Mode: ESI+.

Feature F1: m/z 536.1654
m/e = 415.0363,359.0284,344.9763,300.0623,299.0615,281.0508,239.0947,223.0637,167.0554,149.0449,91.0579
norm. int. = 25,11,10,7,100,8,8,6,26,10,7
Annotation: Likely siloxane background ion. Confidence 0.95. tR 0.1 min.

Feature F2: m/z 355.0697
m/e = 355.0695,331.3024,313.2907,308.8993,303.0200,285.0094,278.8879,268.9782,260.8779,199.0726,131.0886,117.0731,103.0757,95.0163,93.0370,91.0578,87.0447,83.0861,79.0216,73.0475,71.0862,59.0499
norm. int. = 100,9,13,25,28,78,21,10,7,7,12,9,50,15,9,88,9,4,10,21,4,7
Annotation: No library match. No confident formula. By mass alone: 103.0757 C5H11O2+, 87.0447 C4H7O2+, 59.0499 C3H7O+. tR 0.1 min.

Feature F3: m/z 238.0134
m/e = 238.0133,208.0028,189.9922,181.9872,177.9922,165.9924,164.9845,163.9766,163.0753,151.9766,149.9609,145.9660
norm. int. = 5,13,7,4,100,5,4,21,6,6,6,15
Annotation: Likely inorganic or metal-containing ion. Confidence 0.80. tR 0.2 min.

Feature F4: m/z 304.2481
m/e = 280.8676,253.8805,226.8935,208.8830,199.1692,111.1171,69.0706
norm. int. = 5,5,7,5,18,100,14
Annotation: Tentatively 2,2,4-Trimethyl-1,3-pentadienol diisobutyrate, CC(C)C(=O)OCC(C)(C)C(OC(=O)C(C)C)C(C)C or a related isomer (C16H30O4, [M+NH4]+). Class: Carboxylic acids and derivatives. Confidence 0.60. tR 0.5 min.
Structure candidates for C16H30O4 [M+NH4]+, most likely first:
0.35 2,2,4-Trimethyl-1,3-pentadienol diisobutyrate, CC(C)C(=O)OCC(C)(C)C(OC(=O)C(C)C)C(C)C
0.10 (3-butanoyloxy-2,2,4-trimethylpentyl) butanoate, CCCC(=O)OCC(C)(C)C(OC(=O)CCC)C(C)C
0.05 2,4,4-trimethylpentane-1,3-diyl bis(2-methylpropanoate), CC(C)C(=O)OCC(C)C(OC(=O)C(C)C)C(C)(C)C
0.50 something else
Fragment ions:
69.0706 = C5H9+
111.1171 = C8H15+
199.1692 = C12H23O2+

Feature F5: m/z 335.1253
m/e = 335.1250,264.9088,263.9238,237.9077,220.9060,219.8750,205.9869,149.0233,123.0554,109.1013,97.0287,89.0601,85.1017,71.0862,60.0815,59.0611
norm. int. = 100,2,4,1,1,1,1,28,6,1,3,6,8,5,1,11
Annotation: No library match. No confident formula. By mass alone: 123.0554 C6H7N2O+, 109.1013 C8H13+, 97.0287 C5H5O2+, 89.0601 C4H9O2+, 85.1017 C6H13+, 71.0862 C5H11+, 59.0611 C2H7N2+. Possible markers: 89.0601 (polyethylene glycol unit). tR 0.7 min.

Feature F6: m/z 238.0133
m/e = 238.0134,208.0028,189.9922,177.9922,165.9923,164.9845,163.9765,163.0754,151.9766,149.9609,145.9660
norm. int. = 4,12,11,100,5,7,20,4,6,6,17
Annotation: Likely inorganic or metal-containing ion. Confidence 0.80. tR 1.2 min.

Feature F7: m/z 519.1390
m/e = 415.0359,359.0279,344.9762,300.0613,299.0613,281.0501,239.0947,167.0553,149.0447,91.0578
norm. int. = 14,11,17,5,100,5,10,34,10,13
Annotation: Likely siloxane background ion. Confidence 0.95. tR 1.3 min.

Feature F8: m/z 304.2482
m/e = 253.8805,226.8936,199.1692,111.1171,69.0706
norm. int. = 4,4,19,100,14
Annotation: Tentatively 2,2,4-Trimethyl-1,3-pentadienol diisobutyrate, CC(C)C(=O)OCC(C)(C)C(OC(=O)C(C)C)C(C)C or a related isomer (C16H30O4, [M+NH4]+). Class: Carboxylic acids and derivatives. Confidence 0.60. tR 1.3 min.
Structure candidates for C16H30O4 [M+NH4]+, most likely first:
0.35 2,2,4-Trimethyl-1,3-pentadienol diisobutyrate, CC(C)C(=O)OCC(C)(C)C(OC(=O)C(C)C)C(C)C
0.10 (3-butanoyloxy-2,2,4-trimethylpentyl) butanoate, CCCC(=O)OCC(C)(C)C(OC(=O)CCC)C(C)C
0.05 2,4,4-trimethylpentane-1,3-diyl bis(2-methylpropanoate), CC(C)C(=O)OCC(C)C(OC(=O)C(C)C)C(C)(C)C
0.50 something else
Fragment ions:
69.0706 = C5H9+
111.1171 = C8H15+
199.1692 = C12H23O2+

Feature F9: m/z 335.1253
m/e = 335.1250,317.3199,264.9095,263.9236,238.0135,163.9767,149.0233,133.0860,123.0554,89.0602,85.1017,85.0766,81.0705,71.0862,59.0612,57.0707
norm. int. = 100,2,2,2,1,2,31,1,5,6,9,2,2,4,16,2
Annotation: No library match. No confident formula. By mass alone: 123.0554 C6H7N2O+, 89.0602 C4H9O2+, 85.1017 C6H13+, 85.0766 C4H9N2+, 81.0705 C6H9+, 71.0862 C5H11+. Possible markers: 89.0602 (polyethylene glycol unit). tR 1.3 min.

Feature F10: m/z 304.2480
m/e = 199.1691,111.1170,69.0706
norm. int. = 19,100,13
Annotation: Tentatively 2,2,4-Trimethyl-1,3-pentadienol diisobutyrate, CC(C)C(=O)OCC(C)(C)C(OC(=O)C(C)C)C(C)C or a related isomer (C16H30O4, [M+NH4]+). Class: Carboxylic acids and derivatives. Confidence 0.60. tR 1.7 min.
Structure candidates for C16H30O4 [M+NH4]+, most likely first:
0.35 2,2,4-Trimethyl-1,3-pentadienol diisobutyrate, CC(C)C(=O)OCC(C)(C)C(OC(=O)C(C)C)C(C)C
0.10 (3-butanoyloxy-2,2,4-trimethylpentyl) butanoate, CCCC(=O)OCC(C)(C)C(OC(=O)CCC)C(C)C
0.05 2,4,4-trimethylpentane-1,3-diyl bis(2-methylpropanoate), CC(C)C(=O)OCC(C)C(OC(=O)C(C)C)C(C)(C)C
0.50 something else
Fragment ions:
69.0706 = C5H9+
111.1170 = C8H15+
199.1691 = C12H23O2+

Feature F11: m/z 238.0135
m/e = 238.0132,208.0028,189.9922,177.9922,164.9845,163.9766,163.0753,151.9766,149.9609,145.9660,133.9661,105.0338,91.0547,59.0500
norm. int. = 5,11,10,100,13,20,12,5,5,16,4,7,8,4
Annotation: Reads as iron adduct ion (FeC6H14O6+). Confidence 0.81. tR 1.9 min.

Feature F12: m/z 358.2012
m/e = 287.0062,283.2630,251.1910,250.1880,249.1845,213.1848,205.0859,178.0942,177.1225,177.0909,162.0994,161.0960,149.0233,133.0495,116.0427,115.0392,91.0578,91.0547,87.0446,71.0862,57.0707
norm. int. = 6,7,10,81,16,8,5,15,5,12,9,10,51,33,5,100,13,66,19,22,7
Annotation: Ion C21H28NO4+, likely [M+NH4]+ of C21H24O4; structure open. Confidence 0.86. tR 2.5 min.
Fragment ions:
57.0707 = C4H9+
71.0862 = C5H11+
87.0446 = C4H7O2+
91.0547 = C7H7+
115.0392 = C5H7O3+
133.0495 = C5H9O4+
149.0233 = C8H5O3+
161.0960 = C11H13O+
177.0909 = C11H13O2+
205.0859 = C12H13O3+

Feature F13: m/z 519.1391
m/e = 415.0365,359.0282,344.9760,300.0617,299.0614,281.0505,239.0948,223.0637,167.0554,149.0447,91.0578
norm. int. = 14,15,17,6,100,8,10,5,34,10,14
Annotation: Likely siloxane background ion. Confidence 0.95. tR 2.6 min.

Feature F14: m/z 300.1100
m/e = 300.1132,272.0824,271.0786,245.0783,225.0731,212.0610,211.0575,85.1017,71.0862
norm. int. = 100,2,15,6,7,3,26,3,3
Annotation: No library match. No confident formula. By mass alone: 85.1017 C6H13+, 71.0862 C5H11+. tR 2.6 min.

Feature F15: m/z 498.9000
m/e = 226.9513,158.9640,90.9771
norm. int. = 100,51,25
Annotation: Likely inorganic or metal-containing ion. Confidence 0.80. tR 2.7 min.

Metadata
Source: Aspergillus nidulans
MS platform: Q Exactive
Preparation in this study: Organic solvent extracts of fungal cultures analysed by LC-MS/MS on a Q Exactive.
Sample metadata: strain: FGSC A4; genotype: wild type; extract: organic solvent extract
Title: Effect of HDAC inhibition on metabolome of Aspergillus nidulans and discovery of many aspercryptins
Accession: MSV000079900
